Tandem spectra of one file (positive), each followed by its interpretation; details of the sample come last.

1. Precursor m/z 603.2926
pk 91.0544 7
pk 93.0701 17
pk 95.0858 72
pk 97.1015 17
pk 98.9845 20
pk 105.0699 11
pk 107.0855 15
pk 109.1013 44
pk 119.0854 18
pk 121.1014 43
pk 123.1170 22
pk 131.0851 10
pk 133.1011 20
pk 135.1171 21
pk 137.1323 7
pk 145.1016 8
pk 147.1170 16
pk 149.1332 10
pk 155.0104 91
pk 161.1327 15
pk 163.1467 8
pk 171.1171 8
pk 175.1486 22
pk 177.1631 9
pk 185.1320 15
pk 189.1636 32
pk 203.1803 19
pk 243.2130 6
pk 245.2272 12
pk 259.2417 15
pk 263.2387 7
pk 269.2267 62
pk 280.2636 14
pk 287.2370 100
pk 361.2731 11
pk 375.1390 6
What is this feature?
Ion formula probably C29H48O11P+. (p = 0.69). Elutes at 185 s.
Peaks: 91.0544 C7H7+; 93.0701 C7H9+; 95.0858 C7H11+; 97.1015 C7H13+; 98.9845 H4O4P+; 105.0699 C8H9+; 107.0855 C8H11+; 109.1013 C8H13+; 119.0854 C9H11+; 121.1014 C9H13+; 123.1170 C9H15+; 131.0851 C10H11+; 133.1011 C10H13+; 135.1171 C10H15+; 137.1323 C10H17+; 145.1016 C11H13+; 147.1170 C11H15+; 149.1332 C11H17+; 155.0104 C3H8O5P+; 161.1327 C12H17+; 171.1171 C13H15+; 175.1486 C13H19+; 177.1631 C13H21+; 185.1320 C14H17+; 189.1636 C14H21+; 203.1803 C15H23+; 245.2272 C18H29+; 259.2417 C19H31+; 269.2267 C20H29+; 287.2370 C20H31O+; 361.2731 C23H37O3+

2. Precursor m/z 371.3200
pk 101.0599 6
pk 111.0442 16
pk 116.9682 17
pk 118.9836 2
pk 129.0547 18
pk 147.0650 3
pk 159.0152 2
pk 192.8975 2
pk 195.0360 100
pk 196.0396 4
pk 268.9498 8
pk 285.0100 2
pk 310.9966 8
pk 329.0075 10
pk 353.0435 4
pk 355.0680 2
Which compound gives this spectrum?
Small ions: 129.0547 C6H9O3+, 111.0442 C6H7O2+, 101.0599 C5H9O2+. Elutes at 141 s.

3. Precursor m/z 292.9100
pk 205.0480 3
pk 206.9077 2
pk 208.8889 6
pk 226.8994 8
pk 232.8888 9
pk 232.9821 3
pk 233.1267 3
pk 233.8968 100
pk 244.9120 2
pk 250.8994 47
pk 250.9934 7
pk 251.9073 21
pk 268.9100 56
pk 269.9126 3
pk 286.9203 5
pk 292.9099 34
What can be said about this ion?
Reads as inorganic or metal-containing ion. (p = 0.80). Elutes at 34 s.

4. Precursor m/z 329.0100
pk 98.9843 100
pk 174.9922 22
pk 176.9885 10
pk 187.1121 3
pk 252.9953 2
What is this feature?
Reads as inorganic or metal-containing ion. A better scan would help confirm this. (p = 0.78). Elutes at 72 s.

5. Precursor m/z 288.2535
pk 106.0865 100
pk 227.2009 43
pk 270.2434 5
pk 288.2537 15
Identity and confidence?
Likely Lauryl diethanolamide, CCCCCCCCCCCC(=O)N(CCO)CCO or a close isomer (C16H33NO3, [M+H]+). Likely class: Fatty Acyls. (p = 0.83). Elutes at 190 s.
Peaks: 106.0865 C4H12NO2+ (loss of C12H22O); 227.2009 C14H27O2+ (loss of C2H7NO); 270.2434 C16H32NO2+ (loss of H2O); 288.2537 C16H34NO3+ precursor
Structure candidates for C16H33NO3 [M+H]+, most likely first: Lauryl diethanolamide, CCCCCCCCCCCC(=O)N(CCO)CCO 0.43; something else 0.57

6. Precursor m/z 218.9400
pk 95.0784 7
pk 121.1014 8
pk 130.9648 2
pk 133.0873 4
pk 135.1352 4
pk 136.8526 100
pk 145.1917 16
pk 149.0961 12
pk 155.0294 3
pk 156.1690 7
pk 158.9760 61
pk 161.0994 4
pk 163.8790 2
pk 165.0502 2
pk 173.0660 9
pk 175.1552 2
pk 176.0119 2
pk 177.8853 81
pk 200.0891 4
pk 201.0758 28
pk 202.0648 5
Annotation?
No confident match or formula. Elutes at 210 s.

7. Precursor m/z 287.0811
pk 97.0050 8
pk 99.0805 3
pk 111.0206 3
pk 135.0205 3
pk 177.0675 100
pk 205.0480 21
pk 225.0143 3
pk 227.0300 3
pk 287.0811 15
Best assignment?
Tentative formulas, best first: C9H21O6P2+ 0.30. Elutes at 43 s.

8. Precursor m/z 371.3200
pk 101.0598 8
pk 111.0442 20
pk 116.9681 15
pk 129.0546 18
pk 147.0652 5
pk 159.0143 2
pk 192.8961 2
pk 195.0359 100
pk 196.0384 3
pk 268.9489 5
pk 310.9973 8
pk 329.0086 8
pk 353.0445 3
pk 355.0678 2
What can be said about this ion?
Small ions: 111.0442 C6H7O2+, 101.0598 C5H9O2+. Elutes at 76 s.

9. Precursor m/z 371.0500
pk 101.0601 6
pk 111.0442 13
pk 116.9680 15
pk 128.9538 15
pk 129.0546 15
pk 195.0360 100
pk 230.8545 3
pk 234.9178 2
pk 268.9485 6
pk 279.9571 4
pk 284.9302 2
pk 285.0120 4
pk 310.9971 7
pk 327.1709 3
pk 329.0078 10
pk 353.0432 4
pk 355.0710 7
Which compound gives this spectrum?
Tentative formulas, best first: C18H12FN2O4S+ 0.27; C15H13F2N2O5S+ 0.24. Small ions: 111.0442 C6H7O2+, 101.0601 C5H9O2+. Elutes at 12 s.

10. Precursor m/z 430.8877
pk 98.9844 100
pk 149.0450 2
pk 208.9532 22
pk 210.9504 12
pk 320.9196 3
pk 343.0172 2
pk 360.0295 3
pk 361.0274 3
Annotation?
Reads as inorganic or metal-containing ion. (p = 0.80). Elutes at 3 s.

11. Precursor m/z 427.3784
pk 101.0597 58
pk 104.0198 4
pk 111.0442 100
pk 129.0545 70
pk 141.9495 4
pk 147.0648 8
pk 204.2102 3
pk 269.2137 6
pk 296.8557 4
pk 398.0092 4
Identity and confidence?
Likely formula C26H50O4 ([M+H]+, ion C26H51O4+). Likely class: Fatty Acyls. (p = 0.99). Elutes at 105 s.
Peaks: 101.0597 C5H9O2+; 111.0442 C6H7O2+; 129.0545 C6H9O3+; 147.0648 C6H11O4+
Structure candidates for C26H50O4 [M+H]+, most likely first: bis(8-methylnonyl) hexanedioate, CC(C)CCCCCCCOC(=O)CCCCC(=O)OCCCCCCCC(C)C 0.21; didecyl hexanedioate, CCCCCCCCCCOC(=O)CCCCC(=O)OCCCCCCCCCC 0.08; bis(5-methyl-2-propan-2-ylhexyl) hexanedioate, CC(C)CCC(COC(=O)CCCCC(=O)OCC(CCC(C)C)C(C)C)C(C)C 0.03; something else 0.68

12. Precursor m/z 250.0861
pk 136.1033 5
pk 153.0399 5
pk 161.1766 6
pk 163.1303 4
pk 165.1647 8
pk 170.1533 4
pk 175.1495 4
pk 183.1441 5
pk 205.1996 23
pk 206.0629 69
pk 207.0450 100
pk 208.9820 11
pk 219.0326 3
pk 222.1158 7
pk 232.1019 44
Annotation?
Ion formula probably C16H12NO2+. Some main peaks are unassigned, so the spectrum may be mixed. Elutes at 58 s.

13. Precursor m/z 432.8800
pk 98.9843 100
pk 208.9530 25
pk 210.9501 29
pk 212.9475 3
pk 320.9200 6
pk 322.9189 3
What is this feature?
Reads as inorganic or metal-containing ion. (p = 0.80). Elutes at 8 s.

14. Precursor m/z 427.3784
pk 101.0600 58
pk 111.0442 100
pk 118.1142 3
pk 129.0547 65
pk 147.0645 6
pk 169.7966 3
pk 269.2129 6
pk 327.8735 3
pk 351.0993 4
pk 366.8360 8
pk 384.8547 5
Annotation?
Likely formula C26H50O4 ([M+H]+, ion C26H51O4+). Likely class: Fatty Acyls. (p = 0.99). Elutes at 41 s.
Peaks: 101.0600 C5H9O2+; 111.0442 C6H7O2+; 129.0547 C6H9O3+; 147.0645 C6H11O4+
Structure candidates for C26H50O4 [M+H]+, most likely first: bis(8-methylnonyl) hexanedioate, CC(C)CCCCCCCOC(=O)CCCCC(=O)OCCCCCCCC(C)C 0.21; didecyl hexanedioate, CCCCCCCCCCOC(=O)CCCCC(=O)OCCCCCCCCCC 0.08; bis(5-methyl-2-propan-2-ylhexyl) hexanedioate, CC(C)CCC(COC(=O)CCCCC(=O)OCC(CCC(C)C)C(C)C)C(C)C 0.03; something else 0.68

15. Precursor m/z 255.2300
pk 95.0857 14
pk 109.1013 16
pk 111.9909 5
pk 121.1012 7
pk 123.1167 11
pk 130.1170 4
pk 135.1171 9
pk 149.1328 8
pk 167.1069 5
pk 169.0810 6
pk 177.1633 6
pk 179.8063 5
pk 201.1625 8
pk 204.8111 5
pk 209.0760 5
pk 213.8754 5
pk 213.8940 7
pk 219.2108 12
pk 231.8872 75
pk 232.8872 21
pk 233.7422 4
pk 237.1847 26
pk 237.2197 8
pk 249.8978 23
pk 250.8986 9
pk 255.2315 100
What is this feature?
Precursor loses H2O to 237.2197. Small ions: 123.1167 C9H15+, 109.1013 C8H13+. Elutes at 79 s.

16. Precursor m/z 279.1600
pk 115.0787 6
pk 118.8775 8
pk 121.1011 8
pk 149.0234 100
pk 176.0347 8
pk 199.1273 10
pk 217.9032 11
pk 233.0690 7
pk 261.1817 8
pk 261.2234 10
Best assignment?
Ion formula probably C16H23O4+. A better scan would help confirm this. (p = 0.86). Elutes at 160 s.
Peaks: 121.1011 C9H13+ (loss of C7H10O4); 149.0234 C8H5O3+ (loss of C8H18O)

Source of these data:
Organism or sample type: Mus musculus
Instrument: LTQ Orbitrap Velos
Preparation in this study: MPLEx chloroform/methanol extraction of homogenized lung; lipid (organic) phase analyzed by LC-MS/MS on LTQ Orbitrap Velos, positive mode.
Material: lung
Method: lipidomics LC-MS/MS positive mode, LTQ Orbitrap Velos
Time: 2 days
Data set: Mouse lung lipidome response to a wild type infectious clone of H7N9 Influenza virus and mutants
Keywords: omics, lipidomics, H7N9
